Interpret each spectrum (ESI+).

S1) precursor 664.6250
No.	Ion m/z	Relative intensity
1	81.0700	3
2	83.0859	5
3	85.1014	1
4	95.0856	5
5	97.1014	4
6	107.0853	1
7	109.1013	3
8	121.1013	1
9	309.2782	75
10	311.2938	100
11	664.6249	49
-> Ion C42H82NO4+, likely [M]+ of C42H82NO4; structure open. A better scan would help confirm this. Confidence 0.87. Retention time: 446 s.
Possible structures for C42H82NO4 [M]+ (probability): CCCCCCCCC=CCCCCCCCC(=O)OCC[N+](C)(C)CCOC(=O)CCCCCCCCCCCCCCCCC (in silico), p=0.17; other, p=0.83
Assigned peaks: 83.0859 C6H11+; 95.0856 C7H11+; 97.1014 C7H13+; 309.2782 C20H37O2+; 311.2938 C20H39O2+; 664.6249 C42H82NO4+ (precursor)

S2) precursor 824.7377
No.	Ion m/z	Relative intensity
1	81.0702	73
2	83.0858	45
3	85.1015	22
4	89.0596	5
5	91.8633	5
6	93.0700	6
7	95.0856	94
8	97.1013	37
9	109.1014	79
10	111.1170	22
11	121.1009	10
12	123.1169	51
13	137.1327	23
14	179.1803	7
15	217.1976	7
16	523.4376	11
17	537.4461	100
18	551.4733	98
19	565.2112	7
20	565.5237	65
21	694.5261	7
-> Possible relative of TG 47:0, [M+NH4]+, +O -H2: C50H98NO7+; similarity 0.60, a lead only. Small ions: 111.1170 C8H15+, 97.1013 C7H13+, 89.0596 C4H9O2+, 85.1015 C6H13+, 83.0858 C6H11+. Retention time: 455 s.

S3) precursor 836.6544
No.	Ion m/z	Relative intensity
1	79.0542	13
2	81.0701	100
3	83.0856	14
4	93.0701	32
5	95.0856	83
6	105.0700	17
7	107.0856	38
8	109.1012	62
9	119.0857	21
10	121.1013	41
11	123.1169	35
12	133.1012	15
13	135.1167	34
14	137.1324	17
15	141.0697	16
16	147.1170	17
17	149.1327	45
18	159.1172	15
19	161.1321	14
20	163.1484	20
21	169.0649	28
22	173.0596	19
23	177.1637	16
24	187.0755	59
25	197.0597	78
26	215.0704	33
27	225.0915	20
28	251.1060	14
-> Small ions: 83.0856 C6H11+. Retention time: 447 s.

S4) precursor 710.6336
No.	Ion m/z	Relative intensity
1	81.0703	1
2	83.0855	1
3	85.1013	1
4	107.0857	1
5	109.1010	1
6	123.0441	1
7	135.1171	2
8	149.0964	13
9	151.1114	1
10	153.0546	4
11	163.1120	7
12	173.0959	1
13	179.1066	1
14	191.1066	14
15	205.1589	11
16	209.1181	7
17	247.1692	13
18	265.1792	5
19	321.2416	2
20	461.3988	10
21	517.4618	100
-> Best ion formula, uncertain: C43H84NO6+. A better scan would help confirm this. Some main peaks are unassigned, so the spectrum may be mixed. Retention time: 457 s.

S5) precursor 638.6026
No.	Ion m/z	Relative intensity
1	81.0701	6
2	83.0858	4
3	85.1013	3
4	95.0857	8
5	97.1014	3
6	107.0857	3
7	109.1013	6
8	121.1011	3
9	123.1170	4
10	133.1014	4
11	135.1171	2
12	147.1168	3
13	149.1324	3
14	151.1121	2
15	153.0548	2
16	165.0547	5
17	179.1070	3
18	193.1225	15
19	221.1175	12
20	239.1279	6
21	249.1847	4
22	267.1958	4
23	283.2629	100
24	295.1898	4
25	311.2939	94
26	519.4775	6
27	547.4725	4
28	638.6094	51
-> Best ion formula, uncertain: C40H80NO4+. A better scan would help confirm this. Confidence 0.84. Retention time: 445 s.
Assigned peaks: 81.0701 C6H9+; 95.0857 C7H11+; 109.1013 C8H13+; 193.1225 C12H17O2+; 249.1847 C16H25O2+; 283.2629 C18H35O2+; 311.2939 C20H39O2+; 638.6094 C40H80NO4+ (precursor)

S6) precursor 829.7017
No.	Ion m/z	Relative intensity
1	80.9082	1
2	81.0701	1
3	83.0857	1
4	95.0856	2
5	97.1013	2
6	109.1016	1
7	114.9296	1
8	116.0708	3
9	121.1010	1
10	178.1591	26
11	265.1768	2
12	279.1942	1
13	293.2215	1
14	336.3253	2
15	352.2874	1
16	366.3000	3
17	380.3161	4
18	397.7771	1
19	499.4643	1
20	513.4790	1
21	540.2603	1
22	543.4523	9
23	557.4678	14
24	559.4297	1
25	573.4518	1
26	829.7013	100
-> Small ions: 116.0708 C5H10NO2+, 97.1013 C7H13+. Retention time: 455 s.

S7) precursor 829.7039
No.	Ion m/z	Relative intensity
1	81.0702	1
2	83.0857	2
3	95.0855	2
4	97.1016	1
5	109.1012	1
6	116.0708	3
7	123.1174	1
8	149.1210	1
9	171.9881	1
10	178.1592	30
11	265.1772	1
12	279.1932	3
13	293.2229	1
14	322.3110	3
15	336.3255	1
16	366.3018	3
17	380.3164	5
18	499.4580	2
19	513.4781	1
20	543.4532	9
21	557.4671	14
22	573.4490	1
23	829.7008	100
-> Small ions: 116.0708 C5H10NO2+, 83.0857 C6H11+. Retention time: 454 s.

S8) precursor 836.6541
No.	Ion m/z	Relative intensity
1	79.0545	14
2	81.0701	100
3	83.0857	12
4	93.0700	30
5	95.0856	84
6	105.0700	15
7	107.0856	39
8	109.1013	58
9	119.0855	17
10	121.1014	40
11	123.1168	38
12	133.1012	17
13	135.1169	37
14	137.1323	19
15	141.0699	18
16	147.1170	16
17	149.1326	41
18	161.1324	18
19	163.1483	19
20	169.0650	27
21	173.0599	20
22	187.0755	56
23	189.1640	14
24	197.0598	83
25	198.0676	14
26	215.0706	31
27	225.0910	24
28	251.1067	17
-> Small ions: 83.0857 C6H11+. Retention time: 453 s.

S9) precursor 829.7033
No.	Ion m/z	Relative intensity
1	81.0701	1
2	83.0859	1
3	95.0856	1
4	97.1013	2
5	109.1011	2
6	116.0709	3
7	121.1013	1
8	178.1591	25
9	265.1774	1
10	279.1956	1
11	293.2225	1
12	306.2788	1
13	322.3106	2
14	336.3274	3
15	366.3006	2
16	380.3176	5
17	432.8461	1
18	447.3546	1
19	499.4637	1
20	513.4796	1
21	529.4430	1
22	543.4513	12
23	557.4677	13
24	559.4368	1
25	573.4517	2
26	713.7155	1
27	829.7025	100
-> Small ions: 116.0709 C5H10NO2+, 97.1013 C7H13+. Retention time: 447 s.

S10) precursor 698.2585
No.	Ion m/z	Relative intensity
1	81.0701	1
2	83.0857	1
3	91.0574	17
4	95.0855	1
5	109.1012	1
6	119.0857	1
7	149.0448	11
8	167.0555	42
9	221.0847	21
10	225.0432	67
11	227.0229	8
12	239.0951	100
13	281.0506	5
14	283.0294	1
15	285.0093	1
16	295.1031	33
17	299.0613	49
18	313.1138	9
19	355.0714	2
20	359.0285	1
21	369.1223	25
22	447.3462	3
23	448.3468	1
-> Likely siloxane background ion. Confidence 0.95. Retention time: 455 s.

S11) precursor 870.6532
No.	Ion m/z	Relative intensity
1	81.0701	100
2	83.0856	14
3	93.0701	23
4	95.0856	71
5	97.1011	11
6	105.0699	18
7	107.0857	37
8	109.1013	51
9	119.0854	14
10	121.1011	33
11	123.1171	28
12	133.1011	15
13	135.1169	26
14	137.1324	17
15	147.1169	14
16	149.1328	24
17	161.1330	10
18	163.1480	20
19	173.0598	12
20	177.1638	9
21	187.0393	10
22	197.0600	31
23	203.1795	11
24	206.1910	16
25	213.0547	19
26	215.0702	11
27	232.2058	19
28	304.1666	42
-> Small ions: 97.1011 C7H13+, 83.0856 C6H11+. Retention time: 446 s.

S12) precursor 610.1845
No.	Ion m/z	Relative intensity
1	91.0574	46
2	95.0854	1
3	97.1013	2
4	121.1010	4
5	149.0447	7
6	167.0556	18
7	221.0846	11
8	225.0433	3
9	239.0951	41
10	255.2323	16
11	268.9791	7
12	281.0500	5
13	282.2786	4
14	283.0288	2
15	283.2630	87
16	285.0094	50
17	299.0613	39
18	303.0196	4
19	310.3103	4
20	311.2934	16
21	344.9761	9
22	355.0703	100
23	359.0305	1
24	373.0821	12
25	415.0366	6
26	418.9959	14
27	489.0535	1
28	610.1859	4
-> Likely siloxane background ion. Confidence 0.95. Retention time: 453 s.

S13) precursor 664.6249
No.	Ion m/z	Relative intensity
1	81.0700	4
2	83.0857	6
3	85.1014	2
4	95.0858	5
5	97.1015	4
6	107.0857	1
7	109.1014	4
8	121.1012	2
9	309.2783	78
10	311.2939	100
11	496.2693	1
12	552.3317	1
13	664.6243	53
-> Ion C42H82NO4+, likely [M]+ of C42H82NO4; structure open. A better scan would help confirm this. Confidence 0.89. Retention time: 452 s.
Possible structures for C42H82NO4 [M]+ (probability): CCCCCCCCC=CCCCCCCCC(=O)OCC[N+](C)(C)CCOC(=O)CCCCCCCCCCCCCCCCC (in silico), p=0.19; other, p=0.81
Assigned peaks: 81.0700 C6H9+; 83.0857 C6H11+; 95.0858 C7H11+; 97.1015 C7H13+; 309.2783 C20H37O2+; 311.2939 C20H39O2+; 664.6243 C42H82NO4+ (precursor)

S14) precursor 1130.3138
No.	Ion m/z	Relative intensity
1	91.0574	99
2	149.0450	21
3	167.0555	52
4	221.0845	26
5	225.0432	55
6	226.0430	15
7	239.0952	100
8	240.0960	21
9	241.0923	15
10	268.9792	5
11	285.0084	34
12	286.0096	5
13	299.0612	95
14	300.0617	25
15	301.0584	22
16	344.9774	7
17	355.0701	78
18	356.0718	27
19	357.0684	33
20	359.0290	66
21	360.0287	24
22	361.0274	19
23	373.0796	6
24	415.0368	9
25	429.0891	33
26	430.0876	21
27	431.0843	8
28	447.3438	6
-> Likely siloxane background ion. Confidence 0.95. Retention time: 451 s.

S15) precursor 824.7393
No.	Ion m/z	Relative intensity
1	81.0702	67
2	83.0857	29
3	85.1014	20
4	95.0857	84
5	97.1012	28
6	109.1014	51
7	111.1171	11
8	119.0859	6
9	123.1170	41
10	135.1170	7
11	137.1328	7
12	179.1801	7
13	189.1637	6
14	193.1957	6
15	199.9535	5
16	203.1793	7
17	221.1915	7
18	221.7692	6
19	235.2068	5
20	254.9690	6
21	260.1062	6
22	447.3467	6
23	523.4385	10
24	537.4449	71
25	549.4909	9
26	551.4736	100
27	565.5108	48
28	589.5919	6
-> Small ions: 111.1171 C8H15+, 97.1012 C7H13+, 85.1014 C6H13+, 83.0857 C6H11+. Retention time: 449 s.

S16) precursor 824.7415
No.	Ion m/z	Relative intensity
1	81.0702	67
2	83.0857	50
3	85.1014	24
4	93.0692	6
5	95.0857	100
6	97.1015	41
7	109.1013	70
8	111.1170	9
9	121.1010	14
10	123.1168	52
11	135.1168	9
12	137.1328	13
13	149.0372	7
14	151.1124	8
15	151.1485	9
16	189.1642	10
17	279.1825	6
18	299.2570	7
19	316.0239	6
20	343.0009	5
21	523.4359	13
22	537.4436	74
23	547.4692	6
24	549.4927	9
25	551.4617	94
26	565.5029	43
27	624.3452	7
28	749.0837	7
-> Small ions: 111.1170 C8H15+, 97.1015 C7H13+, 85.1014 C6H13+, 83.0857 C6H11+. Retention time: 445 s.

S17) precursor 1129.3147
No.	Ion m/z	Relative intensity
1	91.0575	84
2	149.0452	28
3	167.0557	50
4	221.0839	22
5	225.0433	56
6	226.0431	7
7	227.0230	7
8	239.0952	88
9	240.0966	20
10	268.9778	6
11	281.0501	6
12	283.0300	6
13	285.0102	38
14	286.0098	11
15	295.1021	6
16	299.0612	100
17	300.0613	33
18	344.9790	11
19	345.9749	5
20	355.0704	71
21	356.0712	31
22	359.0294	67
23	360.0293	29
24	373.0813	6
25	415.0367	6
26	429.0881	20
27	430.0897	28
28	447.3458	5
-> Likely siloxane background ion. Confidence 0.95. Retention time: 454 s.

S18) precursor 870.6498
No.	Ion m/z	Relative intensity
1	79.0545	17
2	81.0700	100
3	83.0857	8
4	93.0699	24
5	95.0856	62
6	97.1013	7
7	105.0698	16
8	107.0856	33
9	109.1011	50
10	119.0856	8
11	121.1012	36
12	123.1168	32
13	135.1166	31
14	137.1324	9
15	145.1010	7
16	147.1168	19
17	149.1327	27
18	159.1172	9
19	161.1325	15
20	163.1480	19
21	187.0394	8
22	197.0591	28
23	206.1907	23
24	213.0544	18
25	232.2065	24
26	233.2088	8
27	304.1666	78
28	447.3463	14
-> Small ions: 97.1013 C7H13+, 83.0857 C6H11+. Retention time: 450 s.

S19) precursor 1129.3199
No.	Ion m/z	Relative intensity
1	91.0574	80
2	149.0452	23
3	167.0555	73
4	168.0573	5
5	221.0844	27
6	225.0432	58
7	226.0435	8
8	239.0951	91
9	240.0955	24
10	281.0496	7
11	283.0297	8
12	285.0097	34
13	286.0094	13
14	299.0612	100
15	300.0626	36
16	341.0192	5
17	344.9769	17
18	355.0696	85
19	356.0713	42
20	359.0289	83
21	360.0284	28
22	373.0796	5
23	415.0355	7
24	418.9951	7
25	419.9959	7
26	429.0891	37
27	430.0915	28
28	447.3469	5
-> Likely siloxane background ion. Confidence 0.95. Retention time: 456 s.

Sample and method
Mass spectrometer: Q-Exactive
Study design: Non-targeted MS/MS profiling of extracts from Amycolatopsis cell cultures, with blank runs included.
Sample metadata: run type: blank; method: Q-Exactive LC-MS/MS
Title: Amycolatopsis Extracts
Repository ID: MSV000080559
